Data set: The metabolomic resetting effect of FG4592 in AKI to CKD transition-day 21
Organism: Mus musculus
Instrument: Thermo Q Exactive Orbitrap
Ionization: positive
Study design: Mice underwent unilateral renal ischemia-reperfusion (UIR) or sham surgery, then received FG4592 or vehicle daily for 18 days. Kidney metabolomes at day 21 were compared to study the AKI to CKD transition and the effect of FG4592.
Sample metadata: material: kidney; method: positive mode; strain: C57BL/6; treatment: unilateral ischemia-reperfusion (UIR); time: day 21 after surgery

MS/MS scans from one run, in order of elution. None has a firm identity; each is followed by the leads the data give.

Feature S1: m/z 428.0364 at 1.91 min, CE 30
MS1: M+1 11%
SMALL (≤ 20 %):
97.0288	137.0660	232.0829	348.0703 [C10H15N5O7P+ (loss of HPO3)]
LARGE (> 20 %):
136.0618 [C5H6N5+]
Best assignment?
Tentatively Adenosine 5'-diphosphate, Nc1ncnc2c1ncn2C1OC(COP(=O)(O)OP(=O)(O)O)C(O)C1O (C10H15N5O10P2, [M+H]+). Likely class: Purine nucleotides.
Candidates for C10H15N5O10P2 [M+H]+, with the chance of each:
Adenosine 5'-diphosphate, Nc1ncnc2c1ncn2C1OC(COP(=O)(O)OP(=O)(O)O)C(O)C1O, p=69%
Adenosine 3',5'-diphosphate, Nc1ncnc2c1ncn2C1OC(COP(=O)(O)O)C(OP(=O)(O)O)C1O, p=5%
other, p=26%

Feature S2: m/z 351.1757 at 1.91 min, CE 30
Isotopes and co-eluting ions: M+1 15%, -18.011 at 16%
SMALL (≤ 20 %):
67.9946	70.0658 [C4H8N+]	72.0815	74.0970 [C4H12N+]	84.0449 [C4H6NO+]	84.0815	85.0291	97.0286	102.0914 [C5H12NO+]	112.0759 [C6H10NO+]	114.0915	126.0918	142.0498	144.0652	150.0913	253.1185 [C12H17N2O4+ (loss of C2H10O4)]	256.0820 [C11H14NO6+ (loss of C3H13NO2)]	267.1346	274.0923 [C11H16NO7+ (loss of C3H11NO)]	275.0984	292.1035 [C11H18NO8+ (loss of C3H9N)]
LARGE (> 20 %):
60.0815 [C3H10N+]	130.0499 [C5H8NO3+]	351.1758 [C14H27N2O8+ (precursor)]
What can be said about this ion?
Best ion formula, uncertain: C14H27N2O8+.

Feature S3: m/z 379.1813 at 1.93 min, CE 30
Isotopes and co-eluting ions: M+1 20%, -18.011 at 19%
SMALL (≤ 20 %):
84.0450 [C4H6NO+]	102.0547 [C4H8NO2+]	111.9347	148.0602 [C5H10NO4+]	158.1288 [C7H16N3O+]	203.1509 [C8H19N4O2+]	217.0819 [C8H13N2O5+]	266.9586	274.0930 [C11H16NO7+]	299.1740
LARGE (> 20 %):
70.0657 [C4H8N+]	88.0874 [C3H10N3+]	201.1713 [C9H21N4O+]	379.1818 [C14H27N4O8+ (precursor)]
Best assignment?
Best ion formula, uncertain: C14H27N4O8+. Another ion of the same compound would help confirm this.

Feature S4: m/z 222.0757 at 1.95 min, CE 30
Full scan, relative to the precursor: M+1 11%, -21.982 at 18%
SMALL (≤ 20 %):
57.0707	58.0658 [C3H8N+]	70.0657	74.0606 [C3H8NO+]	92.0711	102.0551 [C4H8NO2+]	104.1073	105.1106	109.0285	110.0602	116.0165	119.0490 [C8H7O+]	126.0547	132.0113	138.0551	144.0659	146.0272	158.0273	158.0811	162.0220	162.0759	163.0387	167.0336	176.0374	176.9975	177.0781	178.1225	194.1176	203.1028	204.0657	204.0858	204.1045
LARGE (> 20 %):
149.0233 [C8H5O3+ (loss of C3H7NO)]	222.0759 [C11H12NO4+ (precursor)]
What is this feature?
Best ion formula, uncertain: C11H12NO4+.

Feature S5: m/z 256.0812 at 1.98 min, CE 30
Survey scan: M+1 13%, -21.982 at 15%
SMALL (≤ 20 %):
55.0186	57.0343	60.0815	69.0341	73.0290	83.0860	85.0289	87.0445	97.0287	103.0390	110.0717	115.0392 [C5H7O3+]	125.0430	133.0495 [C5H9O4+ (piece *C1OC(CO)C(O)C1O)]	155.0813	166.0841	182.0960	210.0904	228.1016	233.9214
LARGE (> 20 %):
124.0394 [C6H6NO2+ (piece *[n+]1cccc(C(=O)[O-])c1)]
Identity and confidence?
Likely ribosylnicotinic acid, O=C([O-])c1ccc[n+](C2OC(CO)C(O)C2O)c1 (C11H14NO6, [M]+). Likely class: Organooxygen compounds.
Candidates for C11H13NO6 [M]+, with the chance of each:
ribosylnicotinic acid, O=C([O-])c1ccc[n+](C2OC(CO)C(O)C2O)c1, p=82%
other, p=18%

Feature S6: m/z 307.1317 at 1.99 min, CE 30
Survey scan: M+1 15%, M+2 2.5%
SMALL (≤ 20 %):
60.0815 [C3H10N+]	70.0658	74.0970 [C4H12N+]	84.0813 [C5H10N+]	85.0288	88.0395	102.0375	112.0507	112.0759	127.0388	130.0507	130.0864 [C6H12NO2+]	132.0116	132.0654 [C5H10NO3+]	142.0323	145.0499	146.0265 [C5H8NO2S+]	158.0280	162.0219	170.0267	176.0376 [C6H10NO3S+]	184.0433	188.0374 [C7H10NO3S+]	200.0374	204.0700	208.9966	212.0373 [C9H10NO3S+ (loss of C3H13NO2)]	220.0657	230.0487 [C9H12NO4S+ (loss of C3H11NO)]	248.1126	249.0625	253.1179 [C12H17N2O4+ (loss of H6OS)]
LARGE (> 20 %):
86.0605 [C4H8NO+]	202.0532 [C8H12NO3S+]	248.0587 [C9H14NO5S+ (loss of C3H9N)]	307.1322 [C12H23N2O5S+ (precursor)]
Annotation?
Best ion formula, uncertain: C12H23N2O5S+.

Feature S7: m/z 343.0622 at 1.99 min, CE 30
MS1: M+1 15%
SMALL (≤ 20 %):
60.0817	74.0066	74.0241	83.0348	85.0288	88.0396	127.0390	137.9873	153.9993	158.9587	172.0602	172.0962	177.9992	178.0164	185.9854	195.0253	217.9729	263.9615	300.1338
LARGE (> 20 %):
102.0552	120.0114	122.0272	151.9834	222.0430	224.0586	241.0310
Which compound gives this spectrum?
Candidate ion formulas, none certain: C10H19N2O7S2+ 0.57. If right, neutral C10H18N2O7S2, [M+H]+. Under C10H19N2O7S2+: peaks explained: 241.0310 C6H13N2O4S2+, 224.0586 C7H14NO5S+, 222.0430 C7H12NO5S+, 185.9854 C6H4NO4S+, 178.0164 C5H8NO4S+, 172.0962 C8H14NO3+, 172.0602 C7H10NO4+, 127.0390 C6H7O3+, 122.0272 C3H8NO2S+, 120.0114 C3H6NO2S+, 102.0552 C4H8NO2+, 88.0396 C3H6NO2+, 85.0288 C4H5O2+, 74.0241 C2H4NO2+, 74.0066 C2H4NS+, 60.0817 C3H10N+. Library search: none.

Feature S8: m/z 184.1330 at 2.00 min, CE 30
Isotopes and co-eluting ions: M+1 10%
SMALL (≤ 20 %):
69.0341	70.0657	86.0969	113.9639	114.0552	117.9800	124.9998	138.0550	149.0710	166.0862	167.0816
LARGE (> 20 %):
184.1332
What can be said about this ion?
Composition C10H18NO2+; not identified further.

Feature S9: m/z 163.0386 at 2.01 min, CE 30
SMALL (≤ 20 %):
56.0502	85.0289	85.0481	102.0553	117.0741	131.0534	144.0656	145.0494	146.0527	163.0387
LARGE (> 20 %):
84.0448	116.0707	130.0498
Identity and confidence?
Best ion formula, uncertain: C9H7O3+. Another ion of the same compound would help confirm this. Much of the strong signal is not assigned to this ion. The spectrum may be mixed.

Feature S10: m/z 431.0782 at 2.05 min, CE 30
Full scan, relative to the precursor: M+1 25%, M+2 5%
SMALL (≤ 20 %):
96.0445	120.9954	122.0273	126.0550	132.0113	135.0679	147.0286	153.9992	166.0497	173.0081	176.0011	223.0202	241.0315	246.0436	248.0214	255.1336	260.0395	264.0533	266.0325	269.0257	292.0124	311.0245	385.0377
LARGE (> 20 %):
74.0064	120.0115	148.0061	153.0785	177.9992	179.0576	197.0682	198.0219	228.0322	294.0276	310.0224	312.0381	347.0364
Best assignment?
Precursor loses C6H10O5 to 269.0257. By mass alone: 126.0550 C6H8NO2+, 96.0445 C5H6NO+. Formula: undetermined. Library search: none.

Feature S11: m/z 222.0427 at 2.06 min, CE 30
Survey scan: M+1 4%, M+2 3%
SMALL (≤ 20 %):
57.0707	60.0564	60.0815 [C3H10N+]	61.0292	70.0294 [C3H4NO+]	70.0658 [C4H8N+]	84.0449	84.0813 [C5H10N+]	86.0065 [C3H4NS+]	86.0605	86.0969	86.9903	88.0220	90.0013	100.0217	104.1072	105.0010 [C3H5O2S+]	116.0708	118.0500 [C4H8NO3+]	129.1024	132.0114 [C4H6NO2S+ (loss of C3H6O3)]	137.0458	146.0268 [C5H8NO2S+ (loss of C2H4O3)]	158.0271 [C6H8NO2S+ (loss of CH2O2 + H2O)]	163.0422 [C6H11O3S+ (loss of CHNO2)]	163.1227	175.1188	176.0378 [C6H10NO3S+ (loss of CH2O2)]	178.1227	186.0219 [C7H8NO3S+ (loss of 2 H2O)]	203.1026	204.0327 [C7H10NO4S+ (loss of H2O)]
LARGE (> 20 %):
116.0167 [C4H6NOS+]	149.0233	162.0219 [C5H8NO3S+ (loss of C2H4O2)]	222.0428 [C7H12NO5S+ (precursor)]
Identity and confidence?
Ion C7H12NO5S+, likely [M+H]+ of C7H11NO5S; structure open. Likely class: Carboxylic acids and derivatives.

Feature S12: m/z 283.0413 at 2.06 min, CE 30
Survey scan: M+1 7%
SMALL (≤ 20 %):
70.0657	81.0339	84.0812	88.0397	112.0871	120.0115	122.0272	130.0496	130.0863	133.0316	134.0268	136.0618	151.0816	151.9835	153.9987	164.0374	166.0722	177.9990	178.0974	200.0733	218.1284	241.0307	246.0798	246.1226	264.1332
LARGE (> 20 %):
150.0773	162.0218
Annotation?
Ion C8H15N2O5S2+, likely [M+H]+ of C8H14N2O5S2; structure open.

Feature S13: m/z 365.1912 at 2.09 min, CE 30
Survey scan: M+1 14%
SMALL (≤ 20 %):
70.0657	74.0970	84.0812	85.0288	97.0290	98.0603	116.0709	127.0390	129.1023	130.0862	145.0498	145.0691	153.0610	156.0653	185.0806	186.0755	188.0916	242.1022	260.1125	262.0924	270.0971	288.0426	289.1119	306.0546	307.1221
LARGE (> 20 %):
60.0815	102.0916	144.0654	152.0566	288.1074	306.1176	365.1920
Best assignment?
Candidate ion formulas, none certain: C15H29N2O8+ 0.66. If right, neutral C15H28N2O8, [M+H]+. Under C15H29N2O8+: fragment formulas: 306.1176 C12H20NO8+, 288.1074 C12H18NO7+, 270.0971 C12H16NO6+, 260.1125 C11H18NO6+, 185.0806 C9H13O4+, 156.0653 C7H10NO3+, 144.0654 C6H10NO3+, 102.0916 C5H12NO+, 98.0603 C5H8NO+, 85.0288 C4H5O2+, 84.0812 C5H10N+, 60.0815 C3H10N+. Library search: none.

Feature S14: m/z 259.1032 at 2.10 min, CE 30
SMALL (≤ 20 %):
57.0341	60.0815 [C3H10N+]	70.0657 [C4H8N+]	84.0448 [C4H6NO+]	85.0290 [C4H5O2+]	86.0969 [C5H12N+]	97.0285 [C5H5O2+]	98.0605	102.0916	112.0507 [C4H6N3O+]	114.0550 [C5H8NO2+]	115.0394 [C5H7O3+]	129.1022 [C6H13N2O+]	130.0862	133.0494 [C5H9O4+]	136.0619	147.0769	147.1130 [C6H15N2O2+]	155.0636	181.0428	185.1531	195.1123	200.0565	206.0560	224.0669	242.0771
LARGE (> 20 %):
84.0812 [C5H10N+]	110.0351 [C4H4N3O+]	123.0554 [C6H7N2O+]	126.0662 [C5H8N3O+]	127.0615 [C4H7N4O+]	128.0454 [C4H6N3O2+]	130.0499 [C5H8NO3+]	137.0457 [C5H5N4O+]	199.0533	213.1231
Identity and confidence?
[M+H]+ of C9H14N4O5; a weak lead is Acadesine, NC(=O)c1ncn(C2OC(CO)C(O)C2O)c1N or something close to it. The spectrum may be mixed.
Candidates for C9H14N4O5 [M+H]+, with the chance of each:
Acadesine, NC(=O)c1ncn(C2OC(CO)C(O)C2O)c1N, p=32%
other, p=68%

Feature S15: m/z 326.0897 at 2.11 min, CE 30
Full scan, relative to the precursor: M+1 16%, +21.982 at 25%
SMALL (≤ 20 %):
61.0113 [C2H5S+]	81.0340 [C5H5O+]	88.0397 [C3H6NO2+]	97.0287 [C5H5O2+]	120.0115 [C3H6NO2S+]	123.0441 [C7H7O2+]	127.0393 [C6H7O3+]	144.0653 [C6H10NO3+]	148.0756 [C9H10NO+]	150.0581 [C5H12NO2S+]	178.0498 [C9H8NO3+]	182.0809 [C9H12NO3+]	188.0552 [C7H10NO5+]	194.0809 [C10H12NO3+]	198.0399 [C8H8NO5+]	208.0271 [C6H10NO5S+]	214.0688	226.0533 [C10H12NO3S+]	242.0651	262.1067	280.0850 [C10H18NO6S+ (loss of CH2O2)]	291.0723	308.0795 [C11H18NO7S+ (loss of H2O)]
LARGE (> 20 %):
74.0065 [C2H4NS+]	104.0531 [C4H10NS+]	133.0318 [C5H9O2S+]	136.0756 [C8H10NO+]	165.0545 [C9H9O3+]	206.0116 [C6H8NO5S+]	216.0502 [C8H10NO6+]	234.0605 [C8H12NO7+ (loss of C3H8OS)]	244.0637 [C10H14NO4S+ (loss of CH6O4)]	262.0743 [C10H16NO5S+ (loss of CH2O2 + H2O)]	280.1178	290.0690 [C11H16NO6S+ (loss of 2 H2O)]	308.1130
What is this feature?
Best ion formula, uncertain: C11H20NO8S+.
Candidates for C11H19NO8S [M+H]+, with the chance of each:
CSCCC(NC(=O)C(O)C(O)C(O)C(O)C=O)C(=O)O (in silico), p=7%
CSCCC(NC(=O)C1OC(O)C(O)C(O)C1O)C(=O)O (in silico), p=3%
other, p=90%

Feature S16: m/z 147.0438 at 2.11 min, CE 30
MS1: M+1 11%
SMALL (≤ 20 %):
74.0065	84.0449	84.0812	91.0546 [C7H7+ (loss of C2O2)]	100.0219	101.0253	102.0178	102.0555	103.0546 [C8H7+ (loss of CO2)]	118.0654	120.0527	128.9509	130.0499	130.0865
LARGE (> 20 %):
119.0493 [C8H7O+ (loss of CO)]	147.0440 [C9H7O2+ (precursor)]
Identity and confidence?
Composition C9H7O2+; not identified further. A better scan would help confirm this.
